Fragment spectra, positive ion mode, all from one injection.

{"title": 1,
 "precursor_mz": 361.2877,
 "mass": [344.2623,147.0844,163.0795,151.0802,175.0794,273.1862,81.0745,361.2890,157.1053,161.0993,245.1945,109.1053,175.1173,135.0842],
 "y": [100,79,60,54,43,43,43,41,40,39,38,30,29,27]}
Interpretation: Best ion formula, uncertain: C22H37N2O2+. Much of the strong signal is not assigned to this ion. Eluted at 5.0 min.

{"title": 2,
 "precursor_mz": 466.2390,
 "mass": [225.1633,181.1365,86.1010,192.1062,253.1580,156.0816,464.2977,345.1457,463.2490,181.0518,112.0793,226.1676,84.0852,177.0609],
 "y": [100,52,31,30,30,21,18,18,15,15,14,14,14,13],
 "annotation": ["C17H21+","","","C8H18NO2S+","","C11H10N+","","C18H21N2O5+","","C9H9O4+","","","",""]}
Interpretation: Likely formula C23H35N3O5S ([M+H]+, ion C23H36N3O5S+). This scan alone may not settle the call. Eluted at 4.6 min.

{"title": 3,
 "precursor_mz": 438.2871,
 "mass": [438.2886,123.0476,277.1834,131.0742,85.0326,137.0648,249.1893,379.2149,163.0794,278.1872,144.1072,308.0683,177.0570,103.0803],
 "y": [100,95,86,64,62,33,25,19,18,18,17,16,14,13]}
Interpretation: Best ion formula, uncertain: C24H40NO6+. This scan alone may not settle the call. Much of the strong signal is not assigned to this ion. Eluted at 4.7 min.

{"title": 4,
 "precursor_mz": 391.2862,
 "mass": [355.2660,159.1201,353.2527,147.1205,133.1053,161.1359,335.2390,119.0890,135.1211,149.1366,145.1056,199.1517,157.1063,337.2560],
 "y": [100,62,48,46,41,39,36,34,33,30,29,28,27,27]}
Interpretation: The ion is C24H39O4+. This scan alone may not settle the call. Much of the strong signal is not assigned to this ion. Eluted at 5.0 min.

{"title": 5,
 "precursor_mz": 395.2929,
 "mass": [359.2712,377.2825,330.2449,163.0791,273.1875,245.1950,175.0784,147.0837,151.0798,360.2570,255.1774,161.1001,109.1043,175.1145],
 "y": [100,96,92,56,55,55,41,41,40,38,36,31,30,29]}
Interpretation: Best ion formula, uncertain: C22H39N2O4+. Another ion of the same compound would help confirm this. Much of the strong signal is not assigned to this ion. Eluted at 4.8 min.

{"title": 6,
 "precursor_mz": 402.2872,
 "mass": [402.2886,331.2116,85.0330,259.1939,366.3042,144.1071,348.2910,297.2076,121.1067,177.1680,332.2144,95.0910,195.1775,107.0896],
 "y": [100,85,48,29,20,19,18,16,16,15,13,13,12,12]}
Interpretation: The ion is C21H40NO6+. Eluted at 4.8 min.

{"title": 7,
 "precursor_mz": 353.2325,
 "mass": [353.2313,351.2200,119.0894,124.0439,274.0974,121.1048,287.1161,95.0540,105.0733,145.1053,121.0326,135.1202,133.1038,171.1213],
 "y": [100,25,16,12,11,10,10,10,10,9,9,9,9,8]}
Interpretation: Best ion formula, uncertain: C20H33O5+. This scan alone may not settle the call. Eluted at 4.8 min.

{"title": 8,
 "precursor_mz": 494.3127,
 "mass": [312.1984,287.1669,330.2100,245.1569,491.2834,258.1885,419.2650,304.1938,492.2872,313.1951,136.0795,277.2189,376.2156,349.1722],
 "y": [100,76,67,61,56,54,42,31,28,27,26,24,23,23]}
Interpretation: Best ion formula, uncertain: C27H44NO7+. This spectrum alone may not be enough to confirm it. Eluted at 4.7 min.

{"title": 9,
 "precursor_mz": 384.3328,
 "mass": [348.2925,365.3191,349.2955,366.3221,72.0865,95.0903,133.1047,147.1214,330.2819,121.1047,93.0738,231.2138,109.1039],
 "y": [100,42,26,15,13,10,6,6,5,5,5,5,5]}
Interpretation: No formula scored well. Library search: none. Eluted at 5.0 min.

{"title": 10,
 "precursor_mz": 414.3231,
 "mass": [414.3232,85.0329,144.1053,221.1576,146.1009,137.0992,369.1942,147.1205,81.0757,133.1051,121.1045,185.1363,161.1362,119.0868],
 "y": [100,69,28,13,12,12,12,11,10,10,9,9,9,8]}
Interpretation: No formula scored well. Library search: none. Eluted at 5.1 min.

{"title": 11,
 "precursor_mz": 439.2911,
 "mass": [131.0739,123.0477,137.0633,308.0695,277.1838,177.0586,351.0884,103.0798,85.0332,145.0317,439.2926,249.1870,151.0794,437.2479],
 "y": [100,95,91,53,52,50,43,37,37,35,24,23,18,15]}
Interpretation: Best ion formula, uncertain: C21H43O9+. Another ion of the same compound would help confirm this. Much of the strong signal is not assigned to this ion. Eluted at 4.8 min.

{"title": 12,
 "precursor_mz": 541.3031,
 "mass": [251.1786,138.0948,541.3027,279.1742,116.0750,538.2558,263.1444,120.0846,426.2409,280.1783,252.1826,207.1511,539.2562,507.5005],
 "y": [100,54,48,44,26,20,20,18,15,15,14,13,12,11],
 "annotation": ["","","precursor","","","","C19H19O+","","C24H32N3O4+","","","C12H19N2O+","",""]}
Interpretation: Best ion formula, uncertain: C29H41N4O6+. Eluted at 5.1 min.

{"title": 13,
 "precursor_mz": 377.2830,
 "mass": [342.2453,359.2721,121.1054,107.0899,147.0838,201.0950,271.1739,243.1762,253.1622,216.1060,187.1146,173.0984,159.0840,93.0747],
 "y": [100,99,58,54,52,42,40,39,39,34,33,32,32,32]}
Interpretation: Best ion formula, uncertain: C22H37N2O3+. This scan alone may not settle the call. Much of the strong signal is not assigned to this ion. Eluted at 4.7 min.

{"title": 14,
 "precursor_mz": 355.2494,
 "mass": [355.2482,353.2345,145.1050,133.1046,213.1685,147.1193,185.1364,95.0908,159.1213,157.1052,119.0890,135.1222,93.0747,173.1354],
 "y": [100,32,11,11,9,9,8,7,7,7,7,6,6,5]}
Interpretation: Best ion formula, uncertain: C20H35O5+. Eluted at 4.8 min.

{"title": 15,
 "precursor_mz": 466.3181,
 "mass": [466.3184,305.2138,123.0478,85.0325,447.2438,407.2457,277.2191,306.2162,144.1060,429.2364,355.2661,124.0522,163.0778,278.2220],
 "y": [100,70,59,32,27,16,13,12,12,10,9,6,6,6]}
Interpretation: The ion is C26H44NO6+. Eluted at 5.1 min.

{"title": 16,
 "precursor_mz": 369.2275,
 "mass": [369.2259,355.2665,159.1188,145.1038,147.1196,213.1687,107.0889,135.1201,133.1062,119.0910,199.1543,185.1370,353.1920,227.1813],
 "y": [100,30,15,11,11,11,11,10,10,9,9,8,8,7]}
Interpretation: Best ion formula, uncertain: C18H34NaO6+. Another ion of the same compound would help confirm this. Eluted at 4.7 min.

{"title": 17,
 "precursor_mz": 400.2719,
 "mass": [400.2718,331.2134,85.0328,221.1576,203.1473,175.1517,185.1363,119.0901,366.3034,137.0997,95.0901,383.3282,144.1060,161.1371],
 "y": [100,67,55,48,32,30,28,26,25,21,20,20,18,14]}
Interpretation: The ion is C21H38NO6+. Much of the strong signal is not assigned to this ion. Eluted at 4.6 min.

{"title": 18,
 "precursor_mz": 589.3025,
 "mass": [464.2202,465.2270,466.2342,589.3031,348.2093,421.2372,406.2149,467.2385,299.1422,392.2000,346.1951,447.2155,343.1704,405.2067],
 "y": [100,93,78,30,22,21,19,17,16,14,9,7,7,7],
 "annotation": ["C26H30N3O5+","C28H33O6+","C26H32N3O5+","precursor","C22H26N3O+","","C24H28N3O3+","","","","C22H24N3O+","C28H31O5+","",""]}
Interpretation: Likely formula C33H40N4O6 ([M+H]+, ion C33H41N4O6+). Class: Tetrapyrroles and derivatives. Eluted at 4.8 min.
Candidates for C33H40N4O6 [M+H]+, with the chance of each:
CC=C1C(=CC2=NC(=Cc3[nH]c(CC4NC(=O)C(CC)=C4C)c(C)c3CCC(=O)O)C(CCC(=O)O)=C2C)NC(=O)C1C (in silico): 13%
none of these: 87%

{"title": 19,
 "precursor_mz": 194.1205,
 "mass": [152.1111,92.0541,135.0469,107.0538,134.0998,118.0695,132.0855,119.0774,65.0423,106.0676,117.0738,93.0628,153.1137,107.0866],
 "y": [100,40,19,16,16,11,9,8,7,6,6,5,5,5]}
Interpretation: Neutral losses: C2H2O to 152.1111, C3H9N to 135.0469, C2H4O2 to 134.0998. No formula scored well. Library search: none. Eluted at 5.0 min.

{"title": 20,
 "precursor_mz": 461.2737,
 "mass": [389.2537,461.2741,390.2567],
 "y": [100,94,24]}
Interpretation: Likely formula C21H42O9 ([M+Na]+, ion C21H42NaO9+). Eluted at 4.7 min.
Candidates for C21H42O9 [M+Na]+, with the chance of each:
CC(O)COC(C)COC(C)COC(C)COC(C)COC(C)COCCC(=O)O: 24%
CC(O)COC(C)COC(C)COC(C)COC(C)COC(C)COC(C)C(=O)O (in silico): 11%
none of these: 65%

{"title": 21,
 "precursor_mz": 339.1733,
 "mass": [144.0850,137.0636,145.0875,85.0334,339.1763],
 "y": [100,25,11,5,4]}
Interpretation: Best ion formula, uncertain: C20H23N2O3+. This scan alone may not settle the call. Much of the strong signal is not assigned to this ion. Eluted at 4.7 min.

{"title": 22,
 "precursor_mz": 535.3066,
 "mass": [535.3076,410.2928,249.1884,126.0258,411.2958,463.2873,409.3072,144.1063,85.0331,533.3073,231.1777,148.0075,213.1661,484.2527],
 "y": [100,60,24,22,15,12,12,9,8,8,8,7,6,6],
 "annotation": ["precursor","","","","","","C23H41N2O4+","","","","","C4H6NO3S+","C16H21+",""]}
Interpretation: Best ion formula, uncertain: C25H47N2O8S+. Eluted at 4.6 min.
Candidates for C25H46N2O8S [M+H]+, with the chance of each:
C[N+](C)(C)CC(CC(=O)[O-])OC(=O)CCCCCCCC=CCCCCCC(=O)NCCS(=O)(=O)O (in silico): 22%
none of these: 78%

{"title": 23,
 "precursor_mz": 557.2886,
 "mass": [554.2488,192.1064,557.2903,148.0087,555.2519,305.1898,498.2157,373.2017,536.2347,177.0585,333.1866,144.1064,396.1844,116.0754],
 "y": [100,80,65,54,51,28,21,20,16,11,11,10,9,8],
 "annotation": ["","C8H18NO2S+","precursor","C4H6NO3S+","","","C22H37NNaO8S+ (loss of C3H9N)","","","C7H13O3S+","","","C18H31NNaO5S+",""]}
Interpretation: Best ion formula, uncertain: C25H46N2NaO8S+. Another ion of the same compound would help confirm this. Eluted at 4.6 min.

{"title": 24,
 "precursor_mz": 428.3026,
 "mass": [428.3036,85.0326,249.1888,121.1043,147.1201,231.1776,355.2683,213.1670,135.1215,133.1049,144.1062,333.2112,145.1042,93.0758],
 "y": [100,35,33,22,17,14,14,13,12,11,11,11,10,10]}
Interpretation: Best ion formula, uncertain: C23H42NO6+. This scan alone may not settle the call. Eluted at 5.1 min.

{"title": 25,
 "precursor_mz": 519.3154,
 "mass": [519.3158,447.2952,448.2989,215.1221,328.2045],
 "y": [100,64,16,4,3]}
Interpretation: Best ion formula, uncertain: C24H48NaO10+. Another ion of the same compound would help confirm this. Eluted at 5.0 min.

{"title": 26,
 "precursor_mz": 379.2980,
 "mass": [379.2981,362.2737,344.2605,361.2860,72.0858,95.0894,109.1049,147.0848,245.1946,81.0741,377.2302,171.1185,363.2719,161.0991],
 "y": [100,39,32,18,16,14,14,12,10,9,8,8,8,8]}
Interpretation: Best ion formula, uncertain: C22H39N2O3+. Eluted at 4.8 min.

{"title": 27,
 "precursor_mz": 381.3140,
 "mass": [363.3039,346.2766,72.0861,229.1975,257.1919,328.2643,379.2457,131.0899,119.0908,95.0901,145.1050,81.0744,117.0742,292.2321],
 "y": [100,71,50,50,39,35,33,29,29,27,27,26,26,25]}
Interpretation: Best ion formula, uncertain: C22H41N2O3+. This scan alone may not settle the call. Much of the strong signal is not assigned to this ion. Eluted at 4.6 min.

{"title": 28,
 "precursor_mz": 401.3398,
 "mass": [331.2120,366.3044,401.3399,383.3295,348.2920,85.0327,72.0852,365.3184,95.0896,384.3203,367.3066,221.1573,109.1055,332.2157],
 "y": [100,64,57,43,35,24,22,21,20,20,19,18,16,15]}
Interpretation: Best ion formula, uncertain: C22H45N2O4+. This scan alone may not settle the call. Much of the strong signal is not assigned to this ion. Eluted at 4.7 min.

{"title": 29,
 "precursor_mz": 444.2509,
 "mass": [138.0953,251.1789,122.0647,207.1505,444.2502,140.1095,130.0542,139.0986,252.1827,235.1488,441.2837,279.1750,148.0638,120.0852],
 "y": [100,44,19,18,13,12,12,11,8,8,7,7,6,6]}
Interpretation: Best ion formula, uncertain: C19H34N5O7+. This spectrum alone may not be enough to confirm it. Much of the strong signal is not assigned to this ion. Eluted at 5.1 min.

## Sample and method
Organism or sample type: Mus musculus
MS platform: impact
Sample metadata: method: LC-MS C18 positive ESI, maXis Impact; time: day 10 post-infection; infection phase: post; extract: 50% methanol; latitude and longitude as deposited: 32.84 N, 117.26 W; material: feces; health: Chagas disease (infected); treatment: Trypanosoma cruzi infection (CL+Luc)
MassIVE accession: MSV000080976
